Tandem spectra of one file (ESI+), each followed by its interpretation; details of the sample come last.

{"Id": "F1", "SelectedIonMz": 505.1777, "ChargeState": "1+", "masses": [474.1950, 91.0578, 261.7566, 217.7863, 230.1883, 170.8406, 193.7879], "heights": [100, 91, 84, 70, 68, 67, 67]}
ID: Likely siloxane background ion. This scan alone may not settle the call. tR 4.0 min.

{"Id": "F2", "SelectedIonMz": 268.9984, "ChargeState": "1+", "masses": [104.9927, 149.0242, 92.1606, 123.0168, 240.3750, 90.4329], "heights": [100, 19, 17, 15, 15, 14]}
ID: Reads as salt cluster ion (C6H9O6Na4+). This scan alone may not settle the call. tR 4.0 min.

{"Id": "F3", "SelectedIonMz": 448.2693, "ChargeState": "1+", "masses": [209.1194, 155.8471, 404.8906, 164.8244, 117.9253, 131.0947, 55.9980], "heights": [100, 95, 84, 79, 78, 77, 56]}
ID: Ion formula probably C25H38NO6+. Much of the strong signal is not assigned to this ion. tR 4.0 min.

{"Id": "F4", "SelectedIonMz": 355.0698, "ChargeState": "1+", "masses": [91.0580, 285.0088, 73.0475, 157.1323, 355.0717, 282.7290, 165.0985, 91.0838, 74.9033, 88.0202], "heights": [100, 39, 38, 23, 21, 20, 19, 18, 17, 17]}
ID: Likely siloxane background ion. tR 4.0 min.

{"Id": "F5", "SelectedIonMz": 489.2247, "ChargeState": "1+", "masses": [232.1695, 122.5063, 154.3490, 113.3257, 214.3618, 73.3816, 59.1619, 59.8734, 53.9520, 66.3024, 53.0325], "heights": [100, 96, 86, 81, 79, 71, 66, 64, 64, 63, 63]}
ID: Composition C28H34NaO6+; not identified further. This ion alone may not settle the call. Much of the strong signal is not assigned to this ion. tR 4.1 min.

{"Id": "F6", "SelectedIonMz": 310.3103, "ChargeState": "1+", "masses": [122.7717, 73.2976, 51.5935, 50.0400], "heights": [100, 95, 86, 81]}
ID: Ion formula probably C20H40NO+. This scan alone may not settle the call. Much of the strong signal is not assigned to this ion. tR 4.1 min.

{"Id": "F7", "SelectedIonMz": 526.3166, "ChargeState": "1+", "masses": [135.0807, 209.1174, 251.1653, 362.1855, 143.1716, 339.9720, 347.7972, 326.2304, 86.9977, 75.9389], "heights": [100, 67, 39, 30, 26, 25, 24, 23, 22, 21], "ion": ["C9H11O+", "C12H17O3+", "C15H23O3+", "", "", "", "", "", "", ""]}
ID: C31H44NO6+; most likely C31H40O6 as [M+NH4]+. No structure assigned. Class: Benzene and substituted derivatives. This scan alone may not settle the call. tR 4.1 min.
Candidates for C31H40O6 [M+NH4]+, with the chance of each: CC(C)OCC(O)COc1ccc(C(C)(C)c2ccc(OCC(O)COCc3ccccc3)cc2)cc1 (in silico) 0.17; other 0.83

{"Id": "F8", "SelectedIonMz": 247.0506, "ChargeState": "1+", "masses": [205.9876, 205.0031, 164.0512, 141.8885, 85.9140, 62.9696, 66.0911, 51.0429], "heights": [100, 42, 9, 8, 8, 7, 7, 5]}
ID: Likely inorganic or metal-containing ion. This scan alone may not settle the call. tR 4.1 min.

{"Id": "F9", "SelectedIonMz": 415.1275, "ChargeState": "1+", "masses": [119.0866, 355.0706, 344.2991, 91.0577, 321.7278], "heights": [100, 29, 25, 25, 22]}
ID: Likely siloxane background ion. This scan alone may not settle the call. The spectrum may be mixed. tR 4.1 min.

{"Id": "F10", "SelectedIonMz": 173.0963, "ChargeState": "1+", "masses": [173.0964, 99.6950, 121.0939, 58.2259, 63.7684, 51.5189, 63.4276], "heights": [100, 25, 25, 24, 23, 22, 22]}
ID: Ion formula probably C12H13O+. May be an in-source fragment. tR 4.1 min.

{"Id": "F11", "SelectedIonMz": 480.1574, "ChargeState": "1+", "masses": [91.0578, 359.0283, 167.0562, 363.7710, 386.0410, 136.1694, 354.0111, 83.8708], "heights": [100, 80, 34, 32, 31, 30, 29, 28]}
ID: Likely siloxane background ion. tR 4.1 min.

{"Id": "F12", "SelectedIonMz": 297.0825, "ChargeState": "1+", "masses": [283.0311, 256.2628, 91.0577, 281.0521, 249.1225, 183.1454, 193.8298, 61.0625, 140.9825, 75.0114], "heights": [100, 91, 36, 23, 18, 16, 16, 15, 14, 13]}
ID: Likely metal adduct ion. tR 4.1 min.

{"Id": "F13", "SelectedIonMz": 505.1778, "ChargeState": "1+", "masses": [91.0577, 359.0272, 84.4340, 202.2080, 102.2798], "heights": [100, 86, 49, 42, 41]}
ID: Likely siloxane background ion. This scan alone may not settle the call. tR 4.2 min.

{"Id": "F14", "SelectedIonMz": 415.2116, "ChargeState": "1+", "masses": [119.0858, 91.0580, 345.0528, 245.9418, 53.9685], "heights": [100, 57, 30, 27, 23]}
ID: Ion formula probably C24H31O6+. Much of the strong signal is not assigned to this ion. The spectrum may be mixed. tR 4.2 min.

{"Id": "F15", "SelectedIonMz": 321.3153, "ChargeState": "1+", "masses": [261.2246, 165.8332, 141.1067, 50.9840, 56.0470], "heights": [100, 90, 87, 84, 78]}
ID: Composition C22H41O+; not identified further. This ion alone may not settle the call. Much of the strong signal is not assigned to this ion. tR 4.2 min.

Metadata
Sample origin: Homo sapiens
Acquired on: Thermo Scientific Q Exactive Orbitrap
Run details: material: cerebrospinal fluid; method: lipidomics positive mode; treatment: intracerebroventricular transplantation of allogeneic neural stem cells; time: 12 months after transplantation; clinical group: secondary progressive multiple sclerosis; time group: FU12
Study: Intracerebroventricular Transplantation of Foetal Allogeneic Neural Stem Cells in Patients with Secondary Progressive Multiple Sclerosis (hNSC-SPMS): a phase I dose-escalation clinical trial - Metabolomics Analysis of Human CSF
